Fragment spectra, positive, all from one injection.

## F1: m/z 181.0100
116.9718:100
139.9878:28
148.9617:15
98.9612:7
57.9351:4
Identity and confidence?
Likely inorganic or metal-containing ion. RT = 2.9 min

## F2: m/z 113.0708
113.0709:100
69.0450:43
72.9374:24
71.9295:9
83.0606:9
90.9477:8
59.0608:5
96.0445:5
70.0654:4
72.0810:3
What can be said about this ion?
C5H9N2O+; most likely C5H8N2O as [M+H]+. No structure assigned. RT = 5.8 min.
Annotated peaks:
  113.0709: C5H9N2O+ precursor
  96.0445: C5H6NO+
  83.0606: C4H7N2+
  70.0654: C4H8N+
  69.0450: C3H5N2+
  59.0608: C2H7N2+
Candidates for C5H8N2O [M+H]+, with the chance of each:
  OCCn1ccnc1, p=17%
  other, p=83%

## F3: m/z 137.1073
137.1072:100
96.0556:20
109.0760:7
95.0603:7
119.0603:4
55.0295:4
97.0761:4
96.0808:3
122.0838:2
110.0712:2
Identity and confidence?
C8H13N2+; most likely C8H12N2 as [M+H]+. No structure assigned. RT = 5.8 min.
Annotated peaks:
  137.1072: C8H13N2+ precursor
  122.0838: C7H10N2+•
  109.0760: C6H9N2+
  97.0761: C5H9N2+
  96.0808: C6H10N+
  95.0603: C5H7N2+
  55.0295: C2H3N2+
Candidates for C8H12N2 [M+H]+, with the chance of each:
  2-ethyl-3,5-dimethylpyrazine, CCc1ncc(C)nc1C, p=12%
  2-Isopropyl-5-methylpyrazine, Cc1cnc(C(C)C)cn1, p=12%
  2,3,5,6-Tetramethylpyrazine, Cc1nc(C)c(C)nc1C, p=9%
  other, p=67%

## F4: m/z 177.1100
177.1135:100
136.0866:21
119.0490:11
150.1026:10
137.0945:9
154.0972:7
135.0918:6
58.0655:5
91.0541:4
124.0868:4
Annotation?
Formula: undetermined. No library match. RT = 5.8 min

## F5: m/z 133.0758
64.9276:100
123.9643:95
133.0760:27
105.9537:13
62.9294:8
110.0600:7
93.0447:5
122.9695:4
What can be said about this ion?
Ion formula C8H9N2+; adduct and structure open. May be an in-source fragment. Much of the strong signal is not assigned to this ion. RT = 5.9 min

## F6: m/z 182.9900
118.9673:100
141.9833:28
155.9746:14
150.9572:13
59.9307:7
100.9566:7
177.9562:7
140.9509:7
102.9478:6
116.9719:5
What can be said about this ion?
Likely inorganic or metal-containing ion. RT = 5.9 min

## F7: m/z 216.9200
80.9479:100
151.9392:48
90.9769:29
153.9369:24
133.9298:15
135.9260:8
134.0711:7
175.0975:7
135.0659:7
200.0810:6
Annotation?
Likely inorganic or metal-containing ion. RT = 5.9 min

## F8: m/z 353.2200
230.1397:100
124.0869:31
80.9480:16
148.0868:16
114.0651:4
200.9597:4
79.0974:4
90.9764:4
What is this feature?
Formula: undetermined. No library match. RT = 6.0 min

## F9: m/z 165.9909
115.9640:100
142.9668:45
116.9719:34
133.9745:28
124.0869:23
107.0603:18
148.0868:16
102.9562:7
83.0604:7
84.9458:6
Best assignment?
Likely inorganic or metal-containing ion. A better scan would help confirm this. RT = 6.0 min

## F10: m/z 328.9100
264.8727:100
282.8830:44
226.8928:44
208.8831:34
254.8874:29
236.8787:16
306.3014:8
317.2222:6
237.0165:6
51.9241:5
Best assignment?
Likely inorganic or metal-containing ion. RT = 6.2 min

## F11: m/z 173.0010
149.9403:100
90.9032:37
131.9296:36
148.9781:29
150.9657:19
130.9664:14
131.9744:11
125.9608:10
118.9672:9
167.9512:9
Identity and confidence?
Likely inorganic or metal-containing ion. RT = 6.2 min

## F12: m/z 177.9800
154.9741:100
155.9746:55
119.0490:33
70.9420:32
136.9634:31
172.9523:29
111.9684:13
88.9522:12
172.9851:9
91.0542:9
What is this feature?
Likely inorganic or metal-containing ion. RT = 6.3 min

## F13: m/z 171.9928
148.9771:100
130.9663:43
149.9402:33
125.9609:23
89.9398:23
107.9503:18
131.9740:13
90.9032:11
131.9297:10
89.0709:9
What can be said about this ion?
Likely inorganic or metal-containing ion. RT = 6.5 min

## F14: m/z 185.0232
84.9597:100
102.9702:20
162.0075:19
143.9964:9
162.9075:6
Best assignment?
Reads as calcium adduct ion (CaC5H9N2O3+). RT = 6.5 min

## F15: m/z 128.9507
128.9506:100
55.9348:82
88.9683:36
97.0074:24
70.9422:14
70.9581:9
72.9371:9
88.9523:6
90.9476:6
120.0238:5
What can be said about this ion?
Likely inorganic or metal-containing ion. RT = 9.5 min

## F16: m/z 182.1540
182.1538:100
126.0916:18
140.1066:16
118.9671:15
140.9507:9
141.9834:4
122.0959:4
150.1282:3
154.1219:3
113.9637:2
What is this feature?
Ion formula C11H20NO+; adduct and structure open. A better scan would help confirm this. RT = 10.1 min.
Annotated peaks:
  182.1538: C11H20NO+ precursor
  154.1219: C9H16NO+
  150.1282: C10H16N+
  140.1066: C8H14NO+
  126.0916: C7H12NO+
  122.0959: C8H12N+

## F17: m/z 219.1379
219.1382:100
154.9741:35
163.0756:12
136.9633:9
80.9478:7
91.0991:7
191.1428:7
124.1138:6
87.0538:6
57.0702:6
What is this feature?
Ion formula probably C14H19O2+. This spectrum alone may not be enough to confirm it. RT = 10.4 min

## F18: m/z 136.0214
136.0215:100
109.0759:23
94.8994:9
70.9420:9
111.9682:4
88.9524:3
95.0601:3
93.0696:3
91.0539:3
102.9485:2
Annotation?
Formula: undetermined. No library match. RT = 10.5 min

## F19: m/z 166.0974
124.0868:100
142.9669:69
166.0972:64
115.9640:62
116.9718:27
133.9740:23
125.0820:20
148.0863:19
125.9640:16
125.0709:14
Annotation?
C8H12N3O+; most likely C8H11N3O as [M+H]+. No structure assigned. RT = 10.6 min

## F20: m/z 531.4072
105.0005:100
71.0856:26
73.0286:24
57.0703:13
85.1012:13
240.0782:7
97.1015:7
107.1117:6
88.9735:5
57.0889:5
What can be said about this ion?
[M+H]+ of C30H58O5S; probably CCCCCCCCCCCCOC(=O)CCSCCC(=O)OCCCCCCC(O)CCCCC or a near isomer. Likely class: Carboxylic acids and derivatives. RT = 11.3 min.
Annotated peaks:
  105.0005: C3H5O2S+
  97.1015: C7H13+
  85.1012: C6H13+
  73.0286: C3H5O2+
  71.0856: C5H11+
  57.0703: C4H9+
Candidates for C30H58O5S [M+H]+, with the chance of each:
  Didodecyl 3,3'-sulphinylbispropionate, CCCCCCCCCCCCOC(=O)CC[S+]([O-])CCC(=O)OCCCCCCCCCCCC, p=30%
  CCCCCCCCCCCCOC(=O)CCSCCC(=O)OCCCCCCC(O)CCCCC, p=5%
  CCCCCCCCCCCCOC(=O)CCSCC(O)C(=O)OCCCCCCCCCCCC, p=4%
  CC(C)CCCCCCCCCOC(=O)CC[S+]([O-])CCC(=O)OCCCCCCCCCC(C)C (in silico), p=3%
  CCCCCCCCCCCCOC(=O)CCSCCC(=O)OCCCCCCCCCCCCO (in silico), p=3%
  other, p=55%

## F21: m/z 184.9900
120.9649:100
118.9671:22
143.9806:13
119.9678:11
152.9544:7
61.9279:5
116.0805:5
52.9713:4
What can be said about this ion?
Likely inorganic or metal-containing ion. RT = 11.6 min

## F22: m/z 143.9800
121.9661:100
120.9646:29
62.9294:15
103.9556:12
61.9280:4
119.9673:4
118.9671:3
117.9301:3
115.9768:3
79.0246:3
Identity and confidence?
Likely inorganic or metal-containing ion. RT = 11.9 min

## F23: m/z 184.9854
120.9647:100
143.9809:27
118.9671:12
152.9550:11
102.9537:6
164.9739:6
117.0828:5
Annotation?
Likely inorganic or metal-containing ion. RT = 12.1 min

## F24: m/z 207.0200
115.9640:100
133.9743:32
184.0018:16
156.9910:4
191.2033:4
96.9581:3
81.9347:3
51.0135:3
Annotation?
Likely inorganic or metal-containing ion. A better scan would help confirm this. RT = 12.7 min

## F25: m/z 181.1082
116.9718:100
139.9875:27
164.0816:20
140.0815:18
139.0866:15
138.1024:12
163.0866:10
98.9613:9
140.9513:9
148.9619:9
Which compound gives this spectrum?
Ion formula probably C8H13N4O+. This spectrum alone may not be enough to confirm it. Much of the strong signal is not assigned to this ion. RT = 13.7 min

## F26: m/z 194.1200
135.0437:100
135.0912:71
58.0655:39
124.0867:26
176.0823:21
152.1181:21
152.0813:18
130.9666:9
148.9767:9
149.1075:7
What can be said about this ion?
Formula: undetermined. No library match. RT = 13.8 min

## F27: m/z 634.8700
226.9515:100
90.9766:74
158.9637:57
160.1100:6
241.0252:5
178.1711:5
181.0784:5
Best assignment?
Likely inorganic or metal-containing ion. RT = 13.9 min

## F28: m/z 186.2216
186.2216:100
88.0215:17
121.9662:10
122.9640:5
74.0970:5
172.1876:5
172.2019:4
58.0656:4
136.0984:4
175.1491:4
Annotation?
Ion formula C12H28N+; adduct and structure open. RT = 13.9 min

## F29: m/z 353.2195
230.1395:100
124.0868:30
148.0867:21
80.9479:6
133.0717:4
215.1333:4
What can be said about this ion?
Formula: undetermined. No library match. RT = 14.0 min

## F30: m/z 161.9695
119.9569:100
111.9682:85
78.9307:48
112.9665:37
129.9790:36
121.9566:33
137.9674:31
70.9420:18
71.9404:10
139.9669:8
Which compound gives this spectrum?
Likely inorganic or metal-containing ion. RT = 14.0 min

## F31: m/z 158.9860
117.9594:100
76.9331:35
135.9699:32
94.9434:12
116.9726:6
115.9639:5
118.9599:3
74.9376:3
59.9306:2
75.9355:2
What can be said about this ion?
Likely inorganic or metal-containing ion. RT = 14.0 min

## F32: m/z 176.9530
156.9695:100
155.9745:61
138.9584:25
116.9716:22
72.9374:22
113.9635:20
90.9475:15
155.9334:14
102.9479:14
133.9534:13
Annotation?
Likely inorganic or metal-containing ion. RT = 14.1 min

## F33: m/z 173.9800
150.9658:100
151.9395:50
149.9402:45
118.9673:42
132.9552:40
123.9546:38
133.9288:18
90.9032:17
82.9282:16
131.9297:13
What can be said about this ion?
Likely inorganic or metal-containing ion. RT = 14.2 min

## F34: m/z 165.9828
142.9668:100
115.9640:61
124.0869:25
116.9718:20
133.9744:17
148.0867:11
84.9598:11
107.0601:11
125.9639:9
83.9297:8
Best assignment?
Likely inorganic or metal-containing ion. RT = 14.2 min

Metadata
Acquired on: Q Exactive
Run type: blank
Method: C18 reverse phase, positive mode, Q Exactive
Dataset: ONR Primary - plasma
Keywords: GNPS, sleep, metabolomics
